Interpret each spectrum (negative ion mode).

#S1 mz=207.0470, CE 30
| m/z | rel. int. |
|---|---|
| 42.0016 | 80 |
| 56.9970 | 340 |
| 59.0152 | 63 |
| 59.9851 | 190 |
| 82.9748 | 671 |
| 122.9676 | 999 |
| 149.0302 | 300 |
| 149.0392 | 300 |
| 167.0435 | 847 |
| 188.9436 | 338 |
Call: Fragments with one fitting formula: 59.0152 C2H3O2-, 56.9970 C2HO2-. Formula: undetermined. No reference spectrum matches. Elutes at 366 s.

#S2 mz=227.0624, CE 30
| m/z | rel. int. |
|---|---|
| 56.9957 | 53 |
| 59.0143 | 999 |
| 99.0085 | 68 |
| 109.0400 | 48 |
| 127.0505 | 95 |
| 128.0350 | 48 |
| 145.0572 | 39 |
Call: Formula: undetermined. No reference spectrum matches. Elutes at 366 s.

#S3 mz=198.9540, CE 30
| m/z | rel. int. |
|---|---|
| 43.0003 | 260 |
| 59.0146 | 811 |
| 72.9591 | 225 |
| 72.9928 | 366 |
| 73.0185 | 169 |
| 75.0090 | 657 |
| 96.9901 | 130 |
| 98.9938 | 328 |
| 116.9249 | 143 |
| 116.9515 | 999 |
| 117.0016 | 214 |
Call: Fragments with one fitting formula: 75.0090 C2H3O3-, 72.9928 C2HO3-. Formula: undetermined. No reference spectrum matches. Elutes at 368 s.

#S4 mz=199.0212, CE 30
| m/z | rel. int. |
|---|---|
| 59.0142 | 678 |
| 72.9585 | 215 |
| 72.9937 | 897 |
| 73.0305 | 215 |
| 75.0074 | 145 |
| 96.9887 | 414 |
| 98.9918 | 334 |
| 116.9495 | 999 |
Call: Fragments with one fitting formula: 75.0074 C2H3O3-, 73.0305 C3H5O2-, 72.9937 C2HO3-, 59.0142 C2H3O2-. Formula: undetermined. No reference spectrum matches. The spectrum may be mixed. Elutes at 369 s.

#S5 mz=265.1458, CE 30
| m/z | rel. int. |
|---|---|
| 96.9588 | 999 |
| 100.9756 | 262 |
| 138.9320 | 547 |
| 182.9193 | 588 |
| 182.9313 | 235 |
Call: Ion C12H25O4S-, likely [M-H]- of C12H26O4S; structure open. Elutes at 370 s.

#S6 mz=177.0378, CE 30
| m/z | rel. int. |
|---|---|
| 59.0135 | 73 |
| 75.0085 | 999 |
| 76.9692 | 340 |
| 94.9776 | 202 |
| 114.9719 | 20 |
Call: Formula: undetermined. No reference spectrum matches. The spectrum may be mixed. Elutes at 371 s.

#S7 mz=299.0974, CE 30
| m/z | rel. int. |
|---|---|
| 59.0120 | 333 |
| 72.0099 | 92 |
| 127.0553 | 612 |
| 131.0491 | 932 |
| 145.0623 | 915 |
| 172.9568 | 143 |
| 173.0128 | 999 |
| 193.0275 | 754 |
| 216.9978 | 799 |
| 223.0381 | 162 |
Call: Tentative composition C10H19O10-. This ion alone may not settle the call. Some main peaks are unassigned, so the spectrum may be mixed. Elutes at 371 s.

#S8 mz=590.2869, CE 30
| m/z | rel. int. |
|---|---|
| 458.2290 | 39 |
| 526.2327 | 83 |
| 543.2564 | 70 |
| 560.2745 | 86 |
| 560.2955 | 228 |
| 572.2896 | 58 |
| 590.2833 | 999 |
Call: Losses from the precursor: CH2O to 560.2745. Candidate ion formulas, none certain: C38H40NO5-, score 0.14. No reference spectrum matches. Elutes at 371 s.

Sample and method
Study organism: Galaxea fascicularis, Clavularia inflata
Instrument: ABI Sciex 6600 TripleTOF
Material: whole coral holobiont
Method: HILIC, negative mode
Time: 72 h
Treatment: heat stress (33 °C)
Run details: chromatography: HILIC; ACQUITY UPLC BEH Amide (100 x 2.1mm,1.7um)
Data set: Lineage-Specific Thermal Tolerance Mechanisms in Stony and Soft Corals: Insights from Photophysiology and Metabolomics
